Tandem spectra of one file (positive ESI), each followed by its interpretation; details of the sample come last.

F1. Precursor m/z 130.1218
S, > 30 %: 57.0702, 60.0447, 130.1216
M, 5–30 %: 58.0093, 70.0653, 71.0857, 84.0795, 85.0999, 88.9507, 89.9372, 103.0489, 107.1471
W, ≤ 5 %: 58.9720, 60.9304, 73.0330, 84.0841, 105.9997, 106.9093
Small ions: 71.0857 C5H11+, 70.0653 C4H8N+. Formula: undetermined. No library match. Elutes at 590 s.

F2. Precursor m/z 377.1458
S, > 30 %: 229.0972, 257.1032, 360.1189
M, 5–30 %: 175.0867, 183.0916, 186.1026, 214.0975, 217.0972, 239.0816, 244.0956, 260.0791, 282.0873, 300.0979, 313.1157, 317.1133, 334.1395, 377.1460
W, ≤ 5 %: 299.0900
The ion is C17H21N4O6+. (p = 1.00). Elutes at 590 s.
Assigned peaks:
- 175.0867 = C10H11N2O+
- 183.0916 = C12H11N2+
- 186.1026 = C11H12N3+
- 214.0975 = C12H12N3O+
- 217.0972 = C12H13N2O2+
- 229.0972 = C13H13N2O2+
- 239.0816 = C14H11N2O2+
- 244.0956 = C14H14NO3+
- 257.1032 = C13H13N4O2+
- 260.0791 = C13H12N2O4+•
- 334.1395 = C16H20N3O5+ loss of HNCO
- 377.1460 = precursor

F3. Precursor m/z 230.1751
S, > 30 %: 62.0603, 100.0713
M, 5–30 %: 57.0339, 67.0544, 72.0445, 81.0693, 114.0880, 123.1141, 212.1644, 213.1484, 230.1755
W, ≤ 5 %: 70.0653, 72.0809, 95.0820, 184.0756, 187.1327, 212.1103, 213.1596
Likely formula C12H23NO3 ([M+H]+, ion C12H24NO3+). (p = 0.92). Elutes at 594 s.
Assigned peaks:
- 57.0339 = C3H5O+
- 62.0603 = C2H8NO+
- 67.0544 = C5H7+
- 72.0445 = C3H6NO+
- 81.0693 = C6H9+
- 212.1644 = C12H22NO2+ loss of H2O
- 213.1484 = C12H21O3+ loss of NH3
- 230.1755 = precursor

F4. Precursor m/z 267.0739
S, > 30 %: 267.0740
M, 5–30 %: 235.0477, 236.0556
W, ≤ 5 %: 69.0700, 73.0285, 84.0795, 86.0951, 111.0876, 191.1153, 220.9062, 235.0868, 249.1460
Best ion formula, uncertain: C13H12N2NaO3+. (p = 0.68). Elutes at 594 s.
Assigned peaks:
- 69.0700 = C5H9+
- 235.0477 = C12H8N2NaO2+ loss of CH4O
- 236.0556 = C12H9N2NaO2+•
- 267.0740 = precursor

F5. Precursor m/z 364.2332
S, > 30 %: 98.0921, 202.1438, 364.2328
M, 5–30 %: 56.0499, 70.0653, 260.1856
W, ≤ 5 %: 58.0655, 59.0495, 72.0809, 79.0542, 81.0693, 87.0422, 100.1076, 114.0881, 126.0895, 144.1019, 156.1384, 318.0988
Likely formula C17H33NO7 ([M+H]+, ion C17H34NO7+). Elutes at 596 s.

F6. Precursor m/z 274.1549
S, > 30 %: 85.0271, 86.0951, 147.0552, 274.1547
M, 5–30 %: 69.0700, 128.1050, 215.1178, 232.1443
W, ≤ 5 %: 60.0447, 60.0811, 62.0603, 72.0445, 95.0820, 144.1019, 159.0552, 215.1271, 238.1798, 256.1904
Likely formula C15H19N3O2 ([M+H]+, ion C15H20N3O2+). (p = 0.89). Elutes at 599 s.
Assigned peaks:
- 60.0447 = C2H6NO+
- 60.0811 = C3H10N+
- 62.0603 = C2H8NO+
- 69.0700 = C5H9+
- 72.0445 = C3H6NO+
- 147.0552 = C8H7N2O+
- 215.1178 = C13H15N2O+ loss of C2H5NO
- 232.1443 = C13H18N3O+ loss of C2H2O
- 274.1547 = precursor

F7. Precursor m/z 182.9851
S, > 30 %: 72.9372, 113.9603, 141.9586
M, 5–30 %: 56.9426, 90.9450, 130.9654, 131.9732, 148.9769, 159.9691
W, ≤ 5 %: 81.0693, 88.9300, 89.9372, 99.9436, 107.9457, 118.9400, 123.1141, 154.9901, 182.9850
Reads as inorganic or metal-containing ion. (p = 0.80). Elutes at 599 s.

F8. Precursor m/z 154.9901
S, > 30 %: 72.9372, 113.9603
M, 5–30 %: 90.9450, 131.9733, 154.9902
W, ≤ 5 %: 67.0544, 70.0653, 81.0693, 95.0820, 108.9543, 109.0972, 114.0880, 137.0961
Reads as inorganic or metal-containing ion. (p = 0.80). Elutes at 600 s.

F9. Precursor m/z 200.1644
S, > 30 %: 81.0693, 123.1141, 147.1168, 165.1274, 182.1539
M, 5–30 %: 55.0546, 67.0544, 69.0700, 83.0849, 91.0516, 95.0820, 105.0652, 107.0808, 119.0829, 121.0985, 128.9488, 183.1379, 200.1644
Best ion formula, uncertain: C11H22NO2+. (p = 0.53). Elutes at 602 s.
Assigned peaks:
- 55.0546 = C4H7+
- 67.0544 = C5H7+
- 69.0700 = C5H9+
- 81.0693 = C6H9+
- 83.0849 = C6H11+
- 147.1168 = C11H15+ loss of 2 H2O + NH3
- 165.1274 = C11H17O+ loss of H2O + NH3
- 182.1539 = C11H20NO+ loss of H2O
- 183.1379 = C11H19O2+ loss of NH3
- 200.1644 = precursor

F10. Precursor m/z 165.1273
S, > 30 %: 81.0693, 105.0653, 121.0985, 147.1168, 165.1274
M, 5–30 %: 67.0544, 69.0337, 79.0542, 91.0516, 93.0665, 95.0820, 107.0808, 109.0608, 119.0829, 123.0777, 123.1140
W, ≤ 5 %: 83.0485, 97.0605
The ion is C11H17O+. Another ion of the same compound would help confirm this. Elutes at 602 s.

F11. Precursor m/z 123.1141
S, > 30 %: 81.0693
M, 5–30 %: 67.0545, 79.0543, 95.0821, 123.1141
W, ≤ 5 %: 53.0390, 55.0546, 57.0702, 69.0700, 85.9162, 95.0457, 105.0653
Formula: undetermined. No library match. Elutes at 602 s.

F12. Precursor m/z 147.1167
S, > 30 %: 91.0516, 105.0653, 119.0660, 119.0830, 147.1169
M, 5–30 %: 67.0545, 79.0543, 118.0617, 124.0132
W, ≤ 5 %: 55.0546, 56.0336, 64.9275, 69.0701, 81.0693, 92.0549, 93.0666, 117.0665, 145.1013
The ion is C11H15+. This scan alone may not settle the call. Much of the strong signal is not assigned to this ion. Elutes at 602 s.

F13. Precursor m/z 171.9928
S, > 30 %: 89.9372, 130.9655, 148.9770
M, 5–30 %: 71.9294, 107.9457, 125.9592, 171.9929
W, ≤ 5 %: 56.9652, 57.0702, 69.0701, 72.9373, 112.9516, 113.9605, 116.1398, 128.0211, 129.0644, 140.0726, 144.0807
Reads as inorganic or metal-containing ion. (p = 0.80). Elutes at 603 s.

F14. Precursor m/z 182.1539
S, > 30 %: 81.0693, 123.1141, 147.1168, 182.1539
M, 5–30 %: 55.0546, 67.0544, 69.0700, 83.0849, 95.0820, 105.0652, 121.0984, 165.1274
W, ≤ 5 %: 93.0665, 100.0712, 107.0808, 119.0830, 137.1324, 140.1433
The ion is C11H20NO+. Elutes at 606 s.

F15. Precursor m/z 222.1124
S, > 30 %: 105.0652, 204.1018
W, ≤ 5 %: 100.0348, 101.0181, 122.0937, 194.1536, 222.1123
Best ion formula, uncertain: C12H16NO3+. The call may need more than this one scan. Elutes at 607 s.

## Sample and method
Species: Caenorhabditis elegans
MS platform: Q Exactive HF
Genotype: cest-33 mutant
Method: positive ion mode
Material: spent medium (exo-metabolome)
Dataset: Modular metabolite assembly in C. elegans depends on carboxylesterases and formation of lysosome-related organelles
